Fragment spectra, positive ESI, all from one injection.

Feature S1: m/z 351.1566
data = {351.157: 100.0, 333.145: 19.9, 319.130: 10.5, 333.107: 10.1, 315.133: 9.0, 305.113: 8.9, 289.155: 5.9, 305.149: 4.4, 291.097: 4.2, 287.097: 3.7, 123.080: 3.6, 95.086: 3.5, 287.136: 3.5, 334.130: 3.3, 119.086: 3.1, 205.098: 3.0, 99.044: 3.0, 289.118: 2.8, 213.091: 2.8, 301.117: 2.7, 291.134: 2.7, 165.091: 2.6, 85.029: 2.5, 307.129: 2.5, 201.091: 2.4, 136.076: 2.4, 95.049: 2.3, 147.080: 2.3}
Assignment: Peaks explained: 333.145 C17H21N2O5+, 319.130 C16H19N2O5+, 315.133 C17H19N2O4+, 305.113 C15H17N2O5+. Likely formula C17H22N2O6 ([M+H]+, ion C17H23N2O6+). Confidence 0.75. Elutes at 2.3 min.

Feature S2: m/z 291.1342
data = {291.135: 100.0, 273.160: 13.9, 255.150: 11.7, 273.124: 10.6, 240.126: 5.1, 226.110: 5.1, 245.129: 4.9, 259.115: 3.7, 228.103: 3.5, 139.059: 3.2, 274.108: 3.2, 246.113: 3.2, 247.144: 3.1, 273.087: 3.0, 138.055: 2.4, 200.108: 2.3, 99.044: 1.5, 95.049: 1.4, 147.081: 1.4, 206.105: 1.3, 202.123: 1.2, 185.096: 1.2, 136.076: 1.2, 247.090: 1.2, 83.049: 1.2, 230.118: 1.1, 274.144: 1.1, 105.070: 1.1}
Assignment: Assigned ions: 274.108 C15H16NO4+, 273.124 C15H17N2O3+, 247.144 C14H19N2O2+, 246.113 C14H16NO3+, 245.129 C14H17N2O2+, 228.103 C14H14NO2+. Tentative composition C15H19N2O4+. Confidence 0.65. Elutes at 2.3 min.

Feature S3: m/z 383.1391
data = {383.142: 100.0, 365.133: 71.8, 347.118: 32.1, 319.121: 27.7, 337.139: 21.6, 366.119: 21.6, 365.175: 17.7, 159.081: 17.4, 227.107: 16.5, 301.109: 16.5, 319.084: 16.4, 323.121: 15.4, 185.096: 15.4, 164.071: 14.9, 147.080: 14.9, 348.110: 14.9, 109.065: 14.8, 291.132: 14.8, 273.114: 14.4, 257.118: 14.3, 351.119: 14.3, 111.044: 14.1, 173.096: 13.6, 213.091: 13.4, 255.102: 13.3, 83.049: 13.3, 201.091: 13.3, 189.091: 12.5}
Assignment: Probably not a sample metabolite as such: calcium adduct ion, CaC12H29N3O6S+. This scan alone may not settle the call. Confidence 0.72. Elutes at 2.3 min.

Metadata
Source given for the study: environmental samples
MS platform: Q Exactive
Method: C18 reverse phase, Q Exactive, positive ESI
Extract: solid phase extraction (PPL), methanol
Material: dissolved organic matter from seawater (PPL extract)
Title: Lab ETNP 2017 and 2018
